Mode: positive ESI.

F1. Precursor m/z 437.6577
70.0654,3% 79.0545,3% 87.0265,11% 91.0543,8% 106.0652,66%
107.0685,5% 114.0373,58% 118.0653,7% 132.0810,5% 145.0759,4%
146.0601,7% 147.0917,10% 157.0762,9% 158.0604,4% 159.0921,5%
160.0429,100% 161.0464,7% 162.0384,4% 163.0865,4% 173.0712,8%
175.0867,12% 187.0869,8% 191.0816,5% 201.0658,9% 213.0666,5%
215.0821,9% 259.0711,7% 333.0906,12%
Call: Fragments with one fitting formula: 157.0762 C10H9N2+, 147.0917 C9H11N2+, 118.0653 C8H8N+, 106.0652 C7H8N+, 91.0543 C7H7+. Formula: undetermined. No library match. RT 790 s.

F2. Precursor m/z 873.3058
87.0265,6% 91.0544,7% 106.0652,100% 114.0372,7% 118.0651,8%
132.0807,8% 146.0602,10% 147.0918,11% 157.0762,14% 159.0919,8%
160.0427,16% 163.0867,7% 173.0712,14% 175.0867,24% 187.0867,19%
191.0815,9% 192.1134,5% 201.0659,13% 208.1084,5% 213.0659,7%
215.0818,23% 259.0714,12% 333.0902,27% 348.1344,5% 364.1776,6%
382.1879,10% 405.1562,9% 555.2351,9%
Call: Fragments with one fitting formula: 159.0919 C10H11N2+, 157.0762 C10H9N2+, 147.0918 C9H11N2+, 132.0807 C9H10N+, 118.0651 C8H8N+, 106.0652 C7H8N+, 91.0544 C7H7+. Formula: undetermined. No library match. RT 796 s.

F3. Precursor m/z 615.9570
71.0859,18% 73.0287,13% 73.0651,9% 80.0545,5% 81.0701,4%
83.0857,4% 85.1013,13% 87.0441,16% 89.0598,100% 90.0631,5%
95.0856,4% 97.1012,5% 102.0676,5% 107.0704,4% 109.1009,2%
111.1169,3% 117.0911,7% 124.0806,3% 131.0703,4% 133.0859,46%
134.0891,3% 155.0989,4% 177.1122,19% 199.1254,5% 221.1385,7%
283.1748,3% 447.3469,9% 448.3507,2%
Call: Fragments with one fitting formula: 133.0859 C6H13O3+, 117.0911 C6H13O2+, 97.1012 C7H13+, 89.0598 C4H9O2+, 87.0441 C4H7O2+, 85.1013 C6H13+, 73.0651 C4H9O+, 73.0287 C3H5O2+, 71.0859 C5H11+. Formula: undetermined. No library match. RT 808 s.

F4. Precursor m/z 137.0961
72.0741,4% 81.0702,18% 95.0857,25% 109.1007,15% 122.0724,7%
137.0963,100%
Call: Ion C9H13O+, likely [M+H]+ of C9H12O; structure open. Estimated probability 0.73. RT 894 s.
Peaks:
137.0963 = precursor
122.0724 = C8H10O+•
109.1007 = C8H13+ loss of CO
95.0857 = C7H11+ loss of C2H2O
81.0702 = C6H9+ loss of C3H4O
Chance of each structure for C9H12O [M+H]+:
5-methylidene-4-oxatricyclo[4.3.0.03,8]nonane, C=C1OC2CC3CC2CC13 23%
2-cyclohex-2-en-1-ylidenepropanal, CC(C=O)=C1C=CCCC1 9%
2-oxatricyclo[5.2.1.04,10]dec-8-ene, C1=CC2OCC3CCC1C32 4%
not listed 64%

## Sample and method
Organism or sample type: Ampelomyces
Acquired on: Q Exactive
Study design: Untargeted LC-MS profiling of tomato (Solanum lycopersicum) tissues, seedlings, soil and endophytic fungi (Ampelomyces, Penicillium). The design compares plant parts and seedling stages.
This injection: material: fungal Filtrate; extract: methanol-water (1:1); method: Scherzo column, positive ESI, Q Exactive
Dataset: Tomato Endophyte Positive Mode
Tags: Tomato, Endophyte
Repository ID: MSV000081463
